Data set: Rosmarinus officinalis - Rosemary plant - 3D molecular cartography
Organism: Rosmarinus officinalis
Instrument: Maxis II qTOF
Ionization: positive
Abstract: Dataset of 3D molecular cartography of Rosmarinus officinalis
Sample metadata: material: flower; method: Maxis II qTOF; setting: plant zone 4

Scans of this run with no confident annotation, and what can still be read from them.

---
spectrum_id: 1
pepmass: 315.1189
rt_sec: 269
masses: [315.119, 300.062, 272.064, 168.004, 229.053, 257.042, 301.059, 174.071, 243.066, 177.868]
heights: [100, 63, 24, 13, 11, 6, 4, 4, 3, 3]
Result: Tentative composition C16H20NaO5+. Another ion of the same compound would help confirm this.

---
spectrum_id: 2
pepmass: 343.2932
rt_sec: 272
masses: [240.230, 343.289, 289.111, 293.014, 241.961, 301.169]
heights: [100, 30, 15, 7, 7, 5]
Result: Tentative composition C19H39N2O3+.
Peak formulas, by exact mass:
- 240.230 C15H30NO+

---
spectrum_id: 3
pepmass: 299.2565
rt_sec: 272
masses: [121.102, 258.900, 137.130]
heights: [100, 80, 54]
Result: Tentative composition C18H35O3+.

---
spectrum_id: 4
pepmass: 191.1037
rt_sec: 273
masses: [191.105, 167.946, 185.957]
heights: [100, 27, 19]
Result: Tentative composition C10H16NaO2+. This scan alone may not settle the call.

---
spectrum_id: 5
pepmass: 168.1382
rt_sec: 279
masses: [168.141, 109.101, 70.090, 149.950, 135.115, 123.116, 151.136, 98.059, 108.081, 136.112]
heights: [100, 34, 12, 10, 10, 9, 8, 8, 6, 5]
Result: Mass differences fit CH4O to 136.112, CH3NO to 123.116. Fragments with one fitting formula: 136.112 C9H14N+, 108.081 C7H10N+. Formula: undetermined. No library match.

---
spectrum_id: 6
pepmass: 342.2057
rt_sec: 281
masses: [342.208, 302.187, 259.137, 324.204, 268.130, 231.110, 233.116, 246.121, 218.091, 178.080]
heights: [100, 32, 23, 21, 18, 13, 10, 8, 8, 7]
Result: Tentative composition C21H28NO3+. May be an in-source fragment.

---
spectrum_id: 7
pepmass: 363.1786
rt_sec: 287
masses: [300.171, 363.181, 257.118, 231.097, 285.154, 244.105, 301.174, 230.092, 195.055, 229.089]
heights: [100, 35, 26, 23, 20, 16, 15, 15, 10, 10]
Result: Ion formula C20H27O6+; adduct and structure open. This scan alone may not settle the call.
Peak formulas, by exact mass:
- 257.118 C16H17O3+
- 363.181 C20H27O6+ precursor

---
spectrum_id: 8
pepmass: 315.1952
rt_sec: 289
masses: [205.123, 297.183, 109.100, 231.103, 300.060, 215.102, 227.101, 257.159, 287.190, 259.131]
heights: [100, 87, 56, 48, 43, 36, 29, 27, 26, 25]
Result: Ion formula C20H27O3+; adduct and structure open.
